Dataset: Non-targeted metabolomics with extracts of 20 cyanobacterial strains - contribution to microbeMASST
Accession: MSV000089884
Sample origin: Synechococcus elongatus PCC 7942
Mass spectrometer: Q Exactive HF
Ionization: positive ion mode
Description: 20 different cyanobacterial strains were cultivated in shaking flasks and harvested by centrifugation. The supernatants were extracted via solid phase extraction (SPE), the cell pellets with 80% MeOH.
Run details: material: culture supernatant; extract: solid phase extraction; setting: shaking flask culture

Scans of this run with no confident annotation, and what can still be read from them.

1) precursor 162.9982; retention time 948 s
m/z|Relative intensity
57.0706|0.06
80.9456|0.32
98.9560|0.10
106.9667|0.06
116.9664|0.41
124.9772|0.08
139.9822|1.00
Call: Reads as inorganic or metal-containing ion. (p = 0.80)

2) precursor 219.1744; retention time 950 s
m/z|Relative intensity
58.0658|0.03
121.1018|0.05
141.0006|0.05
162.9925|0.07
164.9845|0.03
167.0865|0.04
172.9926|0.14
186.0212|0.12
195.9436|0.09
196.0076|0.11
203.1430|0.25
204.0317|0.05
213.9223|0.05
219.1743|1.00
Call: Ion formula C15H23O+; adduct and structure open.

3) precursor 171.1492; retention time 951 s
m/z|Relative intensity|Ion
55.0549|0.11|C4H7+
72.0450|0.84|C3H6NO+ loss of C6H13N
72.9377|0.02|
83.0861|0.26|C6H11+ loss of C3H8N2O
89.0715|1.00|C3H9N2O+ loss of C6H10
89.9404|0.04|
98.0603|0.03|
107.9508|0.02|
116.9720|0.03|
125.9610|0.03|
130.9668|0.04|
132.9790|0.02|
141.9703|0.02|
148.9774|0.13|
164.9848|0.03|
165.9862|0.04|
171.1492|0.92|C9H19N2O+ precursor
Call: [M+H]+ of C9H18N2O; best candidate, uncertain: 3-Cyclohexyl-1,1-dimethylurea, CN(C)C(=O)NC1CCCCC1. (p = 0.55).
Candidates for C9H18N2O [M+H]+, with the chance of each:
  3-Cyclohexyl-1,1-dimethylurea, CN(C)C(=O)NC1CCCCC1 (0.55)
  something else (0.45)
